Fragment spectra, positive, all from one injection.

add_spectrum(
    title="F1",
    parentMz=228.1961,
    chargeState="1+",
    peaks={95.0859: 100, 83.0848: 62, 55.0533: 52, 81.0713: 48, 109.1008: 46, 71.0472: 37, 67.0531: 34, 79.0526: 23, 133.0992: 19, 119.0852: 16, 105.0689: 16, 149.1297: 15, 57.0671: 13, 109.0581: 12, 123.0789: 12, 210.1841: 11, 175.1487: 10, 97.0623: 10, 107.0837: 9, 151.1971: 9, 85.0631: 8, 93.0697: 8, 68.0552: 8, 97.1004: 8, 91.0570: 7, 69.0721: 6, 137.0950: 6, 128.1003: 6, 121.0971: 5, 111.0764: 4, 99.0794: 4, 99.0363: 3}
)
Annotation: Ion C13H26NO2+, likely [M+H]+ of C13H25NO2; structure open. (p = 0.81). Observed at 22.5 min.
Peaks: 55.0533 C4H7+ | 67.0531 C5H7+ | 83.0848 C6H11+ | 93.0697 C7H9+ | 95.0859 C7H11+ | 97.1004 C7H13+ | 105.0689 C8H9+ | 109.1008 C8H13+ | 119.0852 C9H11+ | 175.1487 C13H19+ (2 H2O + NH3 lost) | 210.1841 C13H24NO+ (H2O lost)

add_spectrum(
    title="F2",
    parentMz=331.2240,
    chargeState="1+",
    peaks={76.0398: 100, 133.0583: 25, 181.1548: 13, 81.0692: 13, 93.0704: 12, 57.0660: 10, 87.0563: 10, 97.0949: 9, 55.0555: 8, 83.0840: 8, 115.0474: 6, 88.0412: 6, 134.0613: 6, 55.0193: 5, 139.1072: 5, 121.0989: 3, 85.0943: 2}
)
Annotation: Low-mass fragments fit 93.0704 C7H9+, 87.0563 C3H7N2O+, 76.0398 C2H6NO2+, 55.0555 C4H7+. Candidate ion formulas, none certain: C16H31N2O5+ (score 0.17, explains 43%). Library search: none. Observed at 22.7 min.

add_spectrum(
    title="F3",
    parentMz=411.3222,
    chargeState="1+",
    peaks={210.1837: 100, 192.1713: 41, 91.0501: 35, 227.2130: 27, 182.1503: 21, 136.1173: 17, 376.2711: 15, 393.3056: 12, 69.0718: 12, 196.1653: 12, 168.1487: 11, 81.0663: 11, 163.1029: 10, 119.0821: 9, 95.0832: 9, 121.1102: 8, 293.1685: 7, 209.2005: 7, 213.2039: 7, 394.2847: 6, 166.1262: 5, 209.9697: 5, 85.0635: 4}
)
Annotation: Tentative composition C23H43N2O4+. (p = 0.61). Observed at 22.8 min.
Peaks: 85.0635 C5H9O+ | 91.0501 C2H7N2O2+ | 119.0821 C4H11N2O2+ | 209.2005 C13H25N2+ | 210.1837 C13H24NO+ | 227.2130 C13H27N2O+
Ranked candidates for C23H42N2O4 [M+H]+: methyl 2-[13-(heptanoylamino)tridec-8-enoylamino]acetate, CCCCCCC(=O)NCCCCC=CCCCCCCC(=O)NCC(=O)OC 0.11 | something else 0.89

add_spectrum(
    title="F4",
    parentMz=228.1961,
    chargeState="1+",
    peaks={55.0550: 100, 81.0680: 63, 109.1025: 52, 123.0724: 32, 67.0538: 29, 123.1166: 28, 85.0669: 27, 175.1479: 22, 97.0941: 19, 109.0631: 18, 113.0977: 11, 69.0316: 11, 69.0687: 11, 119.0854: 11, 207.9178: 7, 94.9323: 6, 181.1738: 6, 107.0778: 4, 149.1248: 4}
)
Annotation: Composition C13H26NO2+; not identified further. Observed at 23.0 min.

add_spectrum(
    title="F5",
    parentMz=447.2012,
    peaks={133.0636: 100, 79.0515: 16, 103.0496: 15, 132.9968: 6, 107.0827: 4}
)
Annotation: Tentative composition C24H31O8+. (p = 0.76). Observed at 23.0 min.
Peaks: 133.0636 C9H9O+

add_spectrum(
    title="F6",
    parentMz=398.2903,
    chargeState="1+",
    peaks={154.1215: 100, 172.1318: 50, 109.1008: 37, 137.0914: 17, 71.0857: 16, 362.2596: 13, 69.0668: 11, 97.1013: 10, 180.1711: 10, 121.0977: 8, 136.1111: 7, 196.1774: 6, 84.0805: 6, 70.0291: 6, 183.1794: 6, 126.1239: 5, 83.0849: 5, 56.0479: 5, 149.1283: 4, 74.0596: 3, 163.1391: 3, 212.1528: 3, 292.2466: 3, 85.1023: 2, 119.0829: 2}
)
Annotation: Tentative composition C22H40NO5+. (p = 0.59). Observed at 23.8 min.
Peaks: 70.0291 C3H4NO+ | 71.0857 C5H11+ | 83.0849 C6H11+ | 84.0805 C5H10N+ | 97.1013 C7H13+ | 109.1008 C8H13+ | 136.1111 C9H14N+ | 154.1215 C9H16NO+ | 172.1318 C9H18NO2+

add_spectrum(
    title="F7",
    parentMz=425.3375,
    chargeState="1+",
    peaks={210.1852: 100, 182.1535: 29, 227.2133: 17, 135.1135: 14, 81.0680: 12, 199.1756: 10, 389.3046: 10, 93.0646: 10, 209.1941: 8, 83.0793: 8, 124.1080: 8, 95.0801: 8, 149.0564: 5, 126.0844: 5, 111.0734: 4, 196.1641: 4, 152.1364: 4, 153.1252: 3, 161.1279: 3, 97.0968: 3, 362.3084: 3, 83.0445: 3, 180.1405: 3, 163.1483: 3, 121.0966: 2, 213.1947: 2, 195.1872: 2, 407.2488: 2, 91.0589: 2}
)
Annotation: Tentative composition C24H45N2O4+. This scan alone may not settle the call. (p = 0.78). Observed at 24.0 min.
Peaks: 93.0646 C2H9N2O2+ | 135.1135 C5H15N2O2+ | 149.0564 C4H9N2O4+ | 182.1535 C11H20NO+ | 210.1852 C13H24NO+ | 227.2133 C13H27N2O+

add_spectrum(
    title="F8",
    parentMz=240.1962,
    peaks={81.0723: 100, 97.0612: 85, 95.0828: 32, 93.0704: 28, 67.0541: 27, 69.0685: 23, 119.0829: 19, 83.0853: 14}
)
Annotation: Tentative composition C14H26NO2+. Some main peaks are unassigned, so the spectrum may be mixed. Observed at 24.3 min.

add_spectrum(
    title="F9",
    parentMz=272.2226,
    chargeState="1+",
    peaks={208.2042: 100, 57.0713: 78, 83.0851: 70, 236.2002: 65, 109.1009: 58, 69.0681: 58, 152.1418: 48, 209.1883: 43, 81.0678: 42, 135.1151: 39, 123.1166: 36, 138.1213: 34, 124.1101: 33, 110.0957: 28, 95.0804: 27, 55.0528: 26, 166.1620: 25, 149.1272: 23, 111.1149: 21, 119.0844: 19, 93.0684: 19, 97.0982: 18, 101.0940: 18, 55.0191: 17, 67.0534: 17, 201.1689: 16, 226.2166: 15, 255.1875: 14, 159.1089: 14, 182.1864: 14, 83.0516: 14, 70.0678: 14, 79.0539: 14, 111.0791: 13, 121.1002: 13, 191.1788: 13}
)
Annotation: Composition C15H30NO3+; not identified further. This scan alone may not settle the call. Observed at 24.4 min.

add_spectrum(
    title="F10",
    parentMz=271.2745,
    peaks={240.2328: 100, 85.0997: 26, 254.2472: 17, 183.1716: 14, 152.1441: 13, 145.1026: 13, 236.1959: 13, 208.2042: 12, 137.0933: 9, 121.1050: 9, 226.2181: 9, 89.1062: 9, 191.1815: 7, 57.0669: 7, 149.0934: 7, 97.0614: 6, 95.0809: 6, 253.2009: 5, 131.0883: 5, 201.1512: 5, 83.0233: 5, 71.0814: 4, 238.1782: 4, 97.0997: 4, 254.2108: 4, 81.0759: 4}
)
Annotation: [M+H]+ of C16H34N2O; a weak lead is putrescine-C12:0, CCCCCCCCCCCC(=O)NCCCCN or something close to it. (p = 0.58). Observed at 24.5 min.
Peaks: 89.1062 C4H13N2+ | 226.2181 C14H28NO+ (C2H7N lost) | 240.2328 C15H30NO+ (CH5N lost) | 254.2472 C16H32NO+ (NH3 lost)

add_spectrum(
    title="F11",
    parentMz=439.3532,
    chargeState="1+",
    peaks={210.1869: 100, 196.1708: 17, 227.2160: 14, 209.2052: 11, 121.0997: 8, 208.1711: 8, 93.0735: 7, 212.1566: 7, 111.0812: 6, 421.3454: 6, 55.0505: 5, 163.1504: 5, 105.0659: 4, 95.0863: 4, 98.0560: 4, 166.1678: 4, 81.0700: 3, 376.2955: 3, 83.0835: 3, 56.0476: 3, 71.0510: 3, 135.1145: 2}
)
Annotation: Tentative composition C25H47N2O4+. This scan alone may not settle the call. (p = 0.86). Observed at 24.8 min.
Peaks: 105.0659 C3H9N2O2+ | 111.0812 C7H11O+ | 196.1708 C12H22NO+ | 208.1711 C13H22NO+ | 210.1869 C13H24NO+ | 421.3454 C25H45N2O3+ (H2O lost)

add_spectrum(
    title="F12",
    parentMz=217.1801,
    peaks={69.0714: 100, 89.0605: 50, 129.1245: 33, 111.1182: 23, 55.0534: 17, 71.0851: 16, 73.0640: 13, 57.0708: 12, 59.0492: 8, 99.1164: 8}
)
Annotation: Ion C12H25O3+, likely [M+H]+ of C12H24O3; structure open. Some main peaks are unassigned, so the spectrum may be mixed. Observed at 24.9 min.

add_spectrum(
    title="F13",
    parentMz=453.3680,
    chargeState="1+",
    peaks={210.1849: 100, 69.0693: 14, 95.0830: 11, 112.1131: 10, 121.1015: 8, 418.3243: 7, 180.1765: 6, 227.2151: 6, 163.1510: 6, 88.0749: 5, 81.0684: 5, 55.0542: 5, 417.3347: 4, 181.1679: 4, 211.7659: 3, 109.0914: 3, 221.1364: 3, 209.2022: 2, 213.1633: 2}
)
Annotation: Tentative composition C26H49N2O4+. (p = 0.87). Observed at 25.2 min.
Peaks: 55.0542 C4H7+ | 69.0693 C5H9+ | 88.0749 C4H10NO+ | 112.1131 C7H14N+ | 121.1015 C9H13+ | 210.1849 C13H24NO+

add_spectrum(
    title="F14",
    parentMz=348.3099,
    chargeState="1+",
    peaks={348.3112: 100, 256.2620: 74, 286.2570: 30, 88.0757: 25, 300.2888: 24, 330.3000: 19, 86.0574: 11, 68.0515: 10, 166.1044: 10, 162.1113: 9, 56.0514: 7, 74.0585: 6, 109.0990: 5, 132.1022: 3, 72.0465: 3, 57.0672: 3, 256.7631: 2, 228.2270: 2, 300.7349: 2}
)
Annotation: Tentative composition C19H42NO4+. This scan alone may not settle the call. (p = 0.84). Observed at 25.7 min.
Peaks: 88.0757 C4H10NO+ | 132.1022 C6H14NO2+ | 162.1113 C7H16NO3+ | 256.2620 C16H34NO+ (C3H8O3 lost) | 300.2888 C18H38NO2+ (CH4O2 lost) | 330.3000 C19H40NO3+ (H2O lost) | 348.3112 C19H42NO4+ precursor

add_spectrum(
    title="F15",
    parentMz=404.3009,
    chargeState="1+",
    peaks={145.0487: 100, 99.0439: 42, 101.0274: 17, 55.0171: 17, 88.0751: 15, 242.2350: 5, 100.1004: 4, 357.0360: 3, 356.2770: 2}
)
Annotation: Tentative composition C21H42NO6+. (p = 0.81). Observed at 25.8 min.
Peaks: 55.0171 C3H3O+ | 88.0751 C4H10NO+ | 99.0439 C5H7O2+ | 145.0487 C6H9O4+

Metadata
Sample origin: Vibrio cholerae
Mass spectrometer: 6530A Q-TOF LC/MS
Study design: Untargeted metabolomics of Vibrio cholerae grown as planktonic cells or biofilm and exposed to a sublethal dose of silver nanoparticles or left unexposed. The design has four groups (growth mode by AgNP exposure) to test whether the metabolic response depends on growth mode.
Medium: Lysogeny Broth
Strain: O1 El Tor A1552 smooth variant
Project: Vibrio cholerae in planktonic and biofilm growth modes exposed to Ag nanoparticles
